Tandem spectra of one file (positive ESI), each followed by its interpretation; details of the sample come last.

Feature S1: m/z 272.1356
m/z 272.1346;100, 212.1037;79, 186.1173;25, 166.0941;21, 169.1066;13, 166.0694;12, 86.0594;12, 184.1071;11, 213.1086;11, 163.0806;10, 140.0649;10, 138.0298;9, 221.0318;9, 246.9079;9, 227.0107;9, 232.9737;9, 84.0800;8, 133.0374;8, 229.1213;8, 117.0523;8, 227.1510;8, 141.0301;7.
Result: Low-mass fragments fit 86.0594 C4H8NO+, 84.0800 C5H10N+. No confident formula. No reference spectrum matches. Eluted at 40 s.

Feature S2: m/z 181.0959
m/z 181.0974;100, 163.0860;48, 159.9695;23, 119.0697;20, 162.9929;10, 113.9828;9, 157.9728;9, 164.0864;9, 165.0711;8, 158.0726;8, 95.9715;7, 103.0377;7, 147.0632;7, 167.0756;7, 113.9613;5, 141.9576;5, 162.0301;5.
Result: Ion formula C9H13N2O2+; adduct and structure open. This scan alone may not settle the call. Eluted at 36 s.

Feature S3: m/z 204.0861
m/z 130.0496;100 = C5H8NO3+ (C3H6O2 lost), 148.0589;62, 158.1179;40, 186.0753;27 = C8H12NO4+ (H2O lost), 204.0880;24 = C8H14NO5+ precursor, 84.0475;18, 144.0650;17 = C6H10NO3+ (C2H4O2 lost), 86.0961;14 = C5H12N+ (C3H2O5 lost), 158.0838;10, 149.0598;10, 151.0290;9, 102.0531;8, 193.0610;8, 146.9968;7, 155.0457;6, 195.0541;6, 124.0923;6, 194.9415;5, 130.0840;5, 111.0920;5, 145.0642;5, 158.0545;5.
Result: C8H14NO5+; most likely C8H13NO5 as [M+H]+. No structure assigned. This scan alone may not settle the call. Estimated probability 0.78. Eluted at 36 s.
Ranked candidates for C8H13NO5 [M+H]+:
- 2-(propanoylamino)pentanedioic acid, CCC(=O)NC(CCC(=O)O)C(=O)O, p=13%
- not listed, p=87%

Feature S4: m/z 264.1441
m/z 246.1340;100 = C11H20NO5+ (H2O lost), 132.1007;99 = C6H14NO2+ (C5H8O4 lost), 200.1274;47 = C10H18NO3+ (CH2O2 + H2O lost), 86.0943;35, 264.1414;29 = C11H22NO6+ precursor, 218.1362;25, 247.1353;20, 228.1253;15, 182.1166;13 = C10H16NO2+ (CH6O4 lost), 201.1291;11, 131.0563;8, 202.9992;8, 144.0492;8, 84.0437;7 = C4H6NO+ (C7H16O5 lost), 171.0172;7, 159.0581;7, 182.1639;7, 143.0547;7, 223.9868;7, 87.1011;7, 229.1258;7, 200.1010;6.
Result: C11H22NO6+; most likely C11H21NO6 as [M+H]+. No structure assigned. Class: Carboxylic acids and derivatives. This scan alone may not settle the call. Estimated probability 0.92. Eluted at 31 s.
Ranked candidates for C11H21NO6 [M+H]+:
- CC(C)CC(NCC(=O)C(O)C(O)CO)C(=O)O, p=17%
- CC(C)CC(NCC1(O)OCC(O)C1O)C(=O)O (in silico), p=5%
- not listed, p=78%

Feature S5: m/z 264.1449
m/z 246.1324;100 = C11H20NO5+ (H2O lost), 200.1272;40 = C10H18NO3+ (CH2O2 + H2O lost), 228.1230;24 = C11H18NO4+ (2 H2O lost), 247.1343;24, 182.1151;11, 218.1389;9 = C10H20NO4+ (CH2O2 lost), 264.1430;9 = C11H22NO6+ precursor, 201.1324;7, 131.0556;7, 86.0964;4, 154.1249;4, 246.0872;4, 229.1246;3.
Result: C11H22NO6+; most likely C11H21NO6 as [M+H]+. No structure assigned. Class: Carboxylic acids and derivatives. This scan alone may not settle the call. Estimated probability 0.91. Eluted at 36 s.
Ranked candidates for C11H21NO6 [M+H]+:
- CC(C)CC(NCC(=O)C(O)C(O)CO)C(=O)O, p=17%
- CC(C)CC(NCC1(O)OCC(O)C1O)C(=O)O (in silico), p=5%
- not listed, p=78%

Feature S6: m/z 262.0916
m/z 144.0655;100 = C6H10NO3+ (C4H6O4 lost), 98.0599;28 = C5H8NO+ (C5H8O6 lost), 180.0657;25 = C9H10NO3+ (CH6O4 lost), 162.0752;23 = C6H12NO4+ (C4H4O3 lost), 138.0531;21, 244.0796;20 = C10H14NO6+ (H2O lost), 116.0720;20, 262.0930;16 = C10H16NO7+ precursor, 216.0891;15, 101.0235;13 = C4H5O3+ (C6H11NO4 lost), 198.0765;12 = C9H12NO4+ (CH2O2 + H2O lost), 226.0688;8, 200.1250;8, 218.1394;8, 172.0444;8 = C3H10NO7+ (C7H6 lost), 181.0668;7, 210.0087;7, 136.0775;6, 200.0896;6, 193.1311;6, 96.0429;5, 102.9679;5.
Result: Likely 2-(3-carboxypropanoylamino)hexanedioic acid, O=C(O)CCCC(NC(=O)CCC(=O)O)C(=O)O (C10H15NO7, [M+H]+). Class: Carboxylic acids and derivatives. Estimated probability 0.71. Eluted at 44 s.
Ranked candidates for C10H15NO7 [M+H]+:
- 2-(3-carboxypropanoylamino)hexanedioic acid, O=C(O)CCCC(NC(=O)CCC(=O)O)C(=O)O, p=71%
- not listed, p=29%

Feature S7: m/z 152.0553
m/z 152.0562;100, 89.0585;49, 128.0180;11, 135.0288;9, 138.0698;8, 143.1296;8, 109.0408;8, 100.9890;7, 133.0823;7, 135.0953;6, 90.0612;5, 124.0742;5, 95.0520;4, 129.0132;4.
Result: Ion formula C4H10NO5+; adduct and structure open. This scan alone may not settle the call. Eluted at 36 s.

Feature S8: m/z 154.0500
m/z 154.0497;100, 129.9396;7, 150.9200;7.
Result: Ion formula probably C7H8NO3+. This scan alone may not settle the call. Eluted at 55 s.

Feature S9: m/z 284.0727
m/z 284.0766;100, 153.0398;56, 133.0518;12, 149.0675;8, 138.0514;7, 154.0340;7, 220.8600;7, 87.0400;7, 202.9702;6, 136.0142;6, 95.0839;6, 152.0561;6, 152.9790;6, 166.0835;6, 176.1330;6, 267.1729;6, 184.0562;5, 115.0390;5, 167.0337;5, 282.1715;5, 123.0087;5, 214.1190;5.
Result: Low-mass fragments fit 115.0390 C5H7O3+. Candidate ion formulas, none certain: C10H15NNaO7+ (score 0.09, explains 61%). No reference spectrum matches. Eluted at 43 s.

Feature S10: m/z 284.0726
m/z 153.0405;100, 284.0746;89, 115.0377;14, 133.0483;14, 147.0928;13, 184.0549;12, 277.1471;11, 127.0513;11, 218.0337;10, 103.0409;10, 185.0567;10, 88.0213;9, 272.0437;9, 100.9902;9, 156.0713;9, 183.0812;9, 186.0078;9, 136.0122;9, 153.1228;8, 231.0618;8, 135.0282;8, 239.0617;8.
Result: Ion formula C10H15NNaO7+; adduct and structure open. Another ion of the same compound would help confirm this. Eluted at 44 s.

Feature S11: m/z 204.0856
m/z 130.0488;100 = C5H8NO3+ (C3H6O2 lost), 158.1165;65, 148.0598;61 = C5H10NO4+ (C3H4O lost), 204.0859;26 = C8H14NO5+ precursor, 186.0753;19 = C8H12NO4+ (H2O lost), 84.0446;16 = C4H6NO+ (C4H8O4 lost), 86.0942;16, 131.0515;14, 144.0597;13, 188.0920;11, 85.0468;10, 115.0063;10, 158.0867;10, 123.0082;9, 149.1321;9, 151.0252;8, 97.0754;8, 171.0321;7, 176.0204;7, 143.0033;7, 186.0140;7, 145.0651;7.
Result: C8H14NO5+; most likely C8H13NO5 as [M+H]+. No structure assigned. This scan alone may not settle the call. Estimated probability 0.78. Eluted at 35 s.
Ranked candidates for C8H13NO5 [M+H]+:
- 2-(propanoylamino)pentanedioic acid, CCC(=O)NC(CCC(=O)O)C(=O)O, p=13%
- not listed, p=87%

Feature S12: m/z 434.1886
m/z 434.1885;100 = C23H29N3NaO2S+ precursor, 169.0942;20 = C6H14N2NaO2+, 289.1688;9, 323.1506;9, 272.1428;8, 240.1644;7, 257.1985;6, 374.1687;6 = C23H24N3S+ (H5NaO2 lost), 392.1904;5 = C22H29N2NaOS+•, 306.1496;5, 208.0600;5 = C11H9N2NaO+•, 166.0911;5, 185.0467;5, 193.0295;4 = C8H10NaO2S+, 217.0812;4 = C9H12N3NaO2+•, 146.0252;4 = C3H9NNaO2S+, 155.9903;4, 201.0659;4, 320.1115;4, 181.1194;4 = C9H18NaO2+, 289.0643;4 = C17H14NaOS+ (C6H15N3O lost), 345.9764;4.
Result: Tentatively Acetophenazine, CC(=O)c1ccc2c(c1)N(CCCN1CCN(CCO)CC1)c1ccccc1S2 (C23H29N3O2S, [M+Na]+). This scan alone may not settle the call. Estimated probability 0.51. Eluted at 50 s.
Ranked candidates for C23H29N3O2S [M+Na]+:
- Acetophenazine, CC(=O)c1ccc2c(c1)N(CCCN1CCN(CCO)CC1)c1ccccc1S2, p=51%
- not listed, p=49%

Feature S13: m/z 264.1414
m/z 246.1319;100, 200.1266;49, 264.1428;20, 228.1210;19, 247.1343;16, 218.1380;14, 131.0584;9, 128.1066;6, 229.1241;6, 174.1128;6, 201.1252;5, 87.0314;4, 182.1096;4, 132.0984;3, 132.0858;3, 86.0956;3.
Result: Neutral losses: 2 H2O to 228.1210. No confident formula. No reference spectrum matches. Eluted at 34 s.

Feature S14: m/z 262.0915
m/z 144.0661;100 = C6H10NO3+ (C4H6O4 lost), 246.1349;50, 116.0710;34 = C5H10NO2+ (C5H6O5 lost), 98.0583;25, 162.0726;22, 216.0878;22, 244.0770;13, 131.0577;12, 198.0772;9, 218.1441;8, 200.1300;8, 228.1250;8, 180.0652;7 = C9H10NO3+ (CH6O4 lost), 226.0722;6, 122.0653;5, 133.0573;5, 110.0639;5, 182.1177;4, 195.0475;4, 244.8923;4, 96.0650;4, 101.0214;4.
Result: Ion formula probably C10H16NO7+. Class: Carboxylic acids and derivatives. Estimated probability 0.65. Eluted at 42 s.
Ranked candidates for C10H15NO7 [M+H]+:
- 2-(3-carboxypropanoylamino)hexanedioic acid, O=C(O)CCCC(NC(=O)CCC(=O)O)C(=O)O, p=43%
- not listed, p=57%

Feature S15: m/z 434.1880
m/z 434.1883;100 = C25H28N3O2S+ precursor, 201.0660;21 = C11H9N2O2+, 153.0365;15 = C8H9OS+, 117.0563;10 = C8H7N+•, 120.0804;10 = C8H10N+, 392.1721;10, 169.0957;9 = C8H13N2O2+, 253.0868;9, 304.1097;9, 411.1212;9, 126.0578;8, 347.1606;8 = C21H21N3O2+•, 127.0871;8 = C6H11N2O+, 154.0402;8, 280.9151;8, 222.1601;7 = C12H20N3O+, 389.0383;7, 389.1673;7 = C24H25N2OS+ (CH3NO lost), 177.9988;7, 243.0206;7 = C12H7N2O2S+ (C13H21N lost), 259.0366;7, 272.1402;6 = C15H18N3O2+ (C10H10S lost).
Result: Likely Brexpiprazole, O=c1ccc2ccc(OCCCCN3CCN(c4cccc5sccc45)CC3)cc2[nH]1 (C25H27N3O2S, [M+H]+). This scan alone may not settle the call. Estimated probability 0.85. Eluted at 45 s.
Ranked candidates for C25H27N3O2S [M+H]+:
- Brexpiprazole, O=c1ccc2ccc(OCCCCN3CCN(c4cccc5sccc45)CC3)cc2[nH]1, p=85%
- not listed, p=15%

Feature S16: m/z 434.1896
m/z 434.1877;100 = C23H29N3NaO2S+ precursor, 257.1997;11 = C17H25N2+ (C6H4NNaO2S lost), 169.0936;9 = C6H14N2NaO2+, 201.0667;9, 323.1545;8 = C18H24N2NaS+ (C5H5NO2 lost), 159.0561;6 = C4H12N2NaOS+, 220.1444;5 = C12H18N3O+, 258.1991;5, 347.1622;5, 204.1046;5 = C9H18NO2S+, 266.1021;4 = C14H15N2NaO2+•, 374.1346;4, 208.0574;4, 301.0854;4, 392.1739;4 = C21H27N3NaOS+ (C2H2O lost), 121.0892;4 = C8H11N+•, 150.0675;4 = C9H10O2+•, 407.9859;4, 134.1052;4, 221.0390;4, 333.1358;4, 351.1556;4.
Result: [M+Na]+ of C23H29N3O2S; a weak lead is Acetophenazine, CC(=O)c1ccc2c(c1)N(CCCN1CCN(CCO)CC1)c1ccccc1S2 or something close to it. This scan alone may not settle the call. Estimated probability 0.62. Eluted at 48 s.
Ranked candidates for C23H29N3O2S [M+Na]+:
- Acetophenazine, CC(=O)c1ccc2c(c1)N(CCCN1CCN(CCO)CC1)c1ccccc1S2, p=31%
- not listed, p=69%

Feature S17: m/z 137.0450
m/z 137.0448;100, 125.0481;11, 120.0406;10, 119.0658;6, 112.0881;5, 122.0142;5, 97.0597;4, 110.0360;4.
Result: Ion formula probably C4H9O5+. This scan alone may not settle the call. Eluted at 33 s.

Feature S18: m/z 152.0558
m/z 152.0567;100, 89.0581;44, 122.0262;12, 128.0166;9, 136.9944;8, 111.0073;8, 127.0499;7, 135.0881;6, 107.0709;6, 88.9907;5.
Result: Ion formula C5H6N5O+; adduct and structure open. This scan alone may not settle the call. Eluted at 35 s.

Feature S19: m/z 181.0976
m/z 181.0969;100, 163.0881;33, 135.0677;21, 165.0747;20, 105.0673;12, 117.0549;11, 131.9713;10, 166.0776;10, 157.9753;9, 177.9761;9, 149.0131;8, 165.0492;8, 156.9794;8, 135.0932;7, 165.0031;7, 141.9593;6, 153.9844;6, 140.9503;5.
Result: Ion formula probably C9H13N2O2+. This scan alone may not settle the call. Eluted at 34 s.

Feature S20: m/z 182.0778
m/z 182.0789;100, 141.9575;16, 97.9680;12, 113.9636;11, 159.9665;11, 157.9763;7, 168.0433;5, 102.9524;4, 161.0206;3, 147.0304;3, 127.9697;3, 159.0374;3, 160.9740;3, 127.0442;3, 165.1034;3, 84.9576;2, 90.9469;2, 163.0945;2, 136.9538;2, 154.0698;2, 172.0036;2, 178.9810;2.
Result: Reads as inorganic or metal-containing ion. This scan alone may not settle the call. Estimated probability 0.74. Eluted at 49 s.

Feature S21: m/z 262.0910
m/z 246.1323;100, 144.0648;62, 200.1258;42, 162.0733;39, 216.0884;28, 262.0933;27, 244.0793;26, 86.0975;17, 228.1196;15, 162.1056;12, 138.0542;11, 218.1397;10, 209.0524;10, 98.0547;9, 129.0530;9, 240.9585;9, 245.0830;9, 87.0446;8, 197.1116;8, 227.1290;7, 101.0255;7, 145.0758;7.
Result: Ion formula C10H16NO7+; adduct and structure open. This scan alone may not settle the call. Eluted at 42 s.

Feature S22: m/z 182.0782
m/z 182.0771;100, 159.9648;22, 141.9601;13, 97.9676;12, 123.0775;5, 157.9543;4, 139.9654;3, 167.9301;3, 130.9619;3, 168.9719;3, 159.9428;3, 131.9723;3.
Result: Reads as inorganic or metal-containing ion. Estimated probability 0.80. Eluted at 49 s.

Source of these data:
Species: Homo sapiens
Instrument: maXis
Preparation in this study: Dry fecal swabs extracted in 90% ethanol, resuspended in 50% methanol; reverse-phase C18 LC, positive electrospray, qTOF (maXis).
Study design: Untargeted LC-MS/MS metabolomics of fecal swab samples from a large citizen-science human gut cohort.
Material: feces
Clinical group: unhealthy (not otherwise specified)
Extract: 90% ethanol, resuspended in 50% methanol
Data set: AmericanGut3K dataset
Keywords: Fecal
